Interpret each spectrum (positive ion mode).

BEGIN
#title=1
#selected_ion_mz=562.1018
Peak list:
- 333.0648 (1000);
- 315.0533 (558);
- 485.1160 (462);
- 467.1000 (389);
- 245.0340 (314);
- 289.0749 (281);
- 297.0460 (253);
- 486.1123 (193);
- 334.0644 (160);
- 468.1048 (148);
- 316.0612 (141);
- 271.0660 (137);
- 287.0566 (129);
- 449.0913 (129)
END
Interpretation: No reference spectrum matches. Candidate ion formulas, none certain: C25H24NO12S+ (95% of fragment height). Elutes at 4.6 min.

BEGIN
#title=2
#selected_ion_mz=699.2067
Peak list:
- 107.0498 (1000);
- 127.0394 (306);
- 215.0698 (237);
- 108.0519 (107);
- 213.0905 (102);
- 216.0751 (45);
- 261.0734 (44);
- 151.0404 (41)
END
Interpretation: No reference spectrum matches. No formula scored well. By mass alone: 127.0394 C6H7O3+, 107.0498 C7H7O+. Elutes at 5.4 min.

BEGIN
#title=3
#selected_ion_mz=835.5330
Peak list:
- 575.5049 (1000) [C37H67O4+];
- 576.5078 (452);
- 577.5137 (190);
- 578.5229 (78);
- 239.2383 (64) [C16H31O+]
END
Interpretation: Tentatively the lipid PI 34:2 (C43H79O13P, [M+H]+). Elutes at 8.2 min.

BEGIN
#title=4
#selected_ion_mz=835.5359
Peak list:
- 575.5044 (1000) [C37H67O4+];
- 576.5085 (404);
- 577.5151 (150);
- 239.2353 (57);
- 578.5234 (49);
- 313.2731 (40) [C19H37O3+]
END
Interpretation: Tentatively the lipid PI 34:2 (C43H79O13P, [M+H]+). Elutes at 8.8 min.

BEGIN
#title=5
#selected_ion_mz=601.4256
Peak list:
- 221.1538 (1000) [C14H21O2+];
- 165.0911 (693) [C10H13O2+];
- 340.2406 (296) [C23H32O2+•];
- 222.1559 (281);
- 203.1423 (245) [C14H19O+];
- 145.1011 (232) [C11H13+];
- 440.2939 (212) [C28H40O4+•];
- 121.0998 (165);
- 181.1231 (164) [C11H17O2+];
- 520.3557 (153) [C34H48O4+•];
- 157.0989 (145);
- 159.1161 (145) [C12H15+];
- 187.1508 (140);
- 287.2003 (136) [C19H27O2+]
END
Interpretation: Ion formula probably C40H57O4+. Elutes at 9.1 min.

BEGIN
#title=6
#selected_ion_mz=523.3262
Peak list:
- 523.3250 (1000) [precursor];
- 463.3026 (957) [C25H44NaO6+ (loss of C2H4O2)];
- 521.5855 (365);
- 365.2686 (291);
- 520.5864 (256);
- 270.3210 (225);
- 381.3284 (201)
END
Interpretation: C27H48NaO8+; most likely C27H48O8 as [M+Na]+. No structure assigned. A better scan would help confirm this. Elutes at 9.3 min.
Structure candidates for C27H48O8 [M+Na]+, most likely first: 2,3-diacetyloxypropyl 12-acetyloxyoctadecanoate, CCCCCCC(CCCCCCCCCCC(=O)OCC(COC(C)=O)OC(C)=O)OC(C)=O: 27% | 1,3-diacetyloxypropan-2-yl 12-acetyloxyoctadecanoate, CCCCCCC(CCCCCCCCCCC(=O)OC(COC(C)=O)COC(C)=O)OC(C)=O: 5% | CCCCCCCC(CCCCCCCCCC(=O)OCC(COC(C)=O)OC(C)=O)OC(C)=O: 5% | not listed: 63%

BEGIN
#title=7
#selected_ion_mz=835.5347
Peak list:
- 575.5054 (1000) [C37H67O4+];
- 576.5061 (434);
- 577.5170 (253) [C37H69O4+];
- 578.5190 (81);
- 313.2725 (64) [C19H37O3+];
- 239.2360 (60) [C16H31O+];
- 263.2382 (52) [C18H31O+];
- 337.2769 (40)
END
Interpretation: Tentatively the lipid PI 34:2 (C43H79O13P, [M+H]+). Elutes at 9.3 min.

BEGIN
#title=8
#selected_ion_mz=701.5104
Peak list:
- 575.5032 (1000) [C37H67O4+];
- 577.5213 (545) [C37H69O4+];
- 576.5076 (383);
- 578.5225 (225);
- 95.0853 (145) [C7H11+];
- 337.1076 (130);
- 183.0433 (106) [C12H7O2+];
- 239.2398 (103);
- 573.4901 (81) [C37H65O4+];
- 601.5250 (70);
- 109.1009 (62) [C8H13+];
- 337.2661 (59);
- 263.2365 (56) [C18H31O+];
- 265.2518 (55) [C18H33O+]
END
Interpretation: Tentatively CCCCCC=CCC=CCCCCCCCC(=O)OCC(COP(=O)(O)OCC)OC(=O)CCCCCCCCCCCCCCC or a related isomer (C39H73O8P, [M+H]+). Elutes at 9.4 min.
Structure candidates for C39H73O8P [M+H]+, most likely first: 1-palmitoyl-2-linoleoyl-glycero-3-phosphoethanol, CCCCCC=CCC=CCCCCCCCC(=O)OC(COC(=O)CCCCCCCCCCCCCCC)COP(=O)(O)OCC: 30% | CCCCCC=CCC=CCCCCCCCC(=O)OCC(COP(=O)(O)OCC)OC(=O)CCCCCCCCCCCCCCC: 14% | not listed: 56%

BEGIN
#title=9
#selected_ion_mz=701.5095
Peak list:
- 575.5053 (1000) [C37H67O4+];
- 577.5200 (601) [C37H69O4+];
- 576.5030 (458);
- 578.5214 (221);
- 183.0425 (177) [C5H12O5P+];
- 313.2715 (152);
- 239.2378 (150) [C16H31O+];
- 573.4814 (108);
- 135.1203 (99);
- 601.5179 (92) [C39H69O4+ (loss of H5O4P)];
- 95.0831 (75);
- 337.1021 (67);
- 109.1060 (64);
- 337.2706 (64)
END
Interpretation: Tentatively CCCCCC=CCC=CCCCCCCCC(=O)OCC(COP(=O)(O)OCC)OC(=O)CCCCCCCCCCCCCCC or a related isomer (C39H73O8P, [M+H]+). Elutes at 9.4 min.
Structure candidates for C39H73O8P [M+H]+, most likely first: 1-palmitoyl-2-linoleoyl-glycero-3-phosphoethanol, CCCCCC=CCC=CCCCCCCCC(=O)OC(COC(=O)CCCCCCCCCCCCCCC)COP(=O)(O)OCC: 30% | CCCCCC=CCC=CCCCCCCCC(=O)OCC(COP(=O)(O)OCC)OC(=O)CCCCCCCCCCCCCCC: 14% | not listed: 56%

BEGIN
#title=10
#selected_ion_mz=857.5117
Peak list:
- 283.0182 (1000) [C6H13NaO9P+];
- 857.5141 (208) [precursor];
- 575.5052 (146);
- 576.5046 (73);
- 601.5181 (70);
- 597.4883 (69);
- 577.5142 (66);
- 284.0223 (65)
END
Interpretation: C43H79NaO13P+; most likely C43H79O13P as [M+Na]+. No structure assigned. A better scan would help confirm this. Elutes at 9.5 min.

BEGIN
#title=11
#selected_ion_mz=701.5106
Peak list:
- 699.4758 (1000);
- 575.5034 (968) [C37H67O4+];
- 577.5186 (671) [C37H69O4+];
- 699.9780 (629);
- 576.5066 (539);
- 578.5218 (244);
- 313.2743 (242) [C19H37O3+];
- 183.0416 (132) [C5H12O5P+];
- 573.4871 (124) [C37H65O4+];
- 601.5281 (102);
- 239.2356 (94) [C16H31O+];
- 135.1154 (91);
- 263.2412 (84);
- 95.0842 (73)
END
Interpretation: Composition C39H74O8P+; not identified further. Elutes at 9.5 min.

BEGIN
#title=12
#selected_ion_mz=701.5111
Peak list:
- 699.4774 (1000);
- 575.5036 (919) [C37H67O4+];
- 699.9776 (668);
- 577.5178 (522) [C37H69O4+];
- 576.5029 (313);
- 578.5176 (133);
- 239.2371 (111) [C16H31O+];
- 183.0420 (110) [C5H12O5P+];
- 601.5127 (78);
- 245.2280 (77) [C18H29+];
- 337.2689 (66);
- 603.5308 (63);
- 573.4916 (62) [C37H65O4+];
- 602.5200 (61)
END
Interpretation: Composition C39H74O8P+; not identified further. Elutes at 9.5 min.

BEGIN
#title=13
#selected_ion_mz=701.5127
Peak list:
- 575.5031 (1000) [C37H67O4+];
- 699.4757 (890);
- 699.9790 (750);
- 577.5207 (686) [C37H69O4+];
- 576.5052 (402);
- 578.5234 (146);
- 313.2719 (143) [C19H37O3+];
- 239.2378 (124) [C16H31O+];
- 337.2741 (99) [C21H37O3+];
- 601.5135 (94);
- 384.3292 (93);
- 183.0402 (92);
- 95.0836 (89);
- 265.2545 (83) [C18H33O+]
END
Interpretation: Tentatively 1-palmitoyl-2-linoleoyl-glycero-3-phosphoethanol, CCCCCC=CCC=CCCCCCCCC(=O)OC(COC(=O)CCCCCCCCCCCCCCC)COP(=O)(O)OCC or a related isomer (C39H73O8P, [M+H]+). Elutes at 9.6 min.
Structure candidates for C39H73O8P [M+H]+, most likely first: 1-palmitoyl-2-linoleoyl-glycero-3-phosphoethanol, CCCCCC=CCC=CCCCCCCCC(=O)OC(COC(=O)CCCCCCCCCCCCCCC)COP(=O)(O)OCC: 64% | CCCCCC=CCC=CCCCCCCCC(=O)OCC(COP(=O)(O)OCC)OC(=O)CCCCCCCCCCCCCCC: 11% | CCCCCC=CCC=CCCCCCCCC(=O)OC(COC(=O)C(C)CCCCCCCCCCCCC)COP(=O)(O)OCC: 6% | CCCCCCCC=CCCCCCCCC(=O)OCC(COP(=O)(O)OCC)OC(=O)CCCCCCCC=CCCCCCCC: 4% | CCCCCC=CCCCCCCCC(=O)OCC(COP(=O)(O)OCC)OC(=O)CCCCCCCC=CCCCCCCCCC: 4% | not listed: 11%

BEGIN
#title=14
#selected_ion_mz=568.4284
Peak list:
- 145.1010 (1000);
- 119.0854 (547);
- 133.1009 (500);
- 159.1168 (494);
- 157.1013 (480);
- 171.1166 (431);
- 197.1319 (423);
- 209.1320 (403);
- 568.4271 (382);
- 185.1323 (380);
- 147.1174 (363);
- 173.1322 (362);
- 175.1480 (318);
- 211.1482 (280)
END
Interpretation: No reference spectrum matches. Candidate ion formulas, none certain: C36H59NO2P+ (100% of fragment height). By mass alone: 173.1322 C13H17+, 171.1166 C13H15+, 159.1168 C12H15+, 157.1013 C12H13+, 147.1174 C11H15+, 145.1010 C11H13+, 133.1009 C10H13+, 119.0854 C9H11+. Elutes at 9.7 min.

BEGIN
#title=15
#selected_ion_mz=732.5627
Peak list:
- 603.5343 (1000) [C39H71O4+];
- 604.5377 (450);
- 728.9962 (448);
- 552.4995 (367) [C34H66NO4+];
- 729.4965 (303);
- 595.4711 (280);
- 280.2635 (217) [C18H34NO+];
- 605.5420 (160);
- 570.5121 (139) [C34H68NO5+];
- 262.2521 (133) [C18H32N+];
- 553.5061 (106);
- 298.2729 (102) [C18H36NO2+];
- 183.0408 (95);
- 730.0007 (93)
END
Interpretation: C40H78NO10+; most likely C40H77NO10 as [M+H]+. No structure assigned. A better scan would help confirm this. Elutes at 9.7 min.

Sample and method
Source given for the study: food metagenome
Instrument: maXis
Method: dilution 1x
Material: lettuce
Study: GFOP - subsets - Qemistree
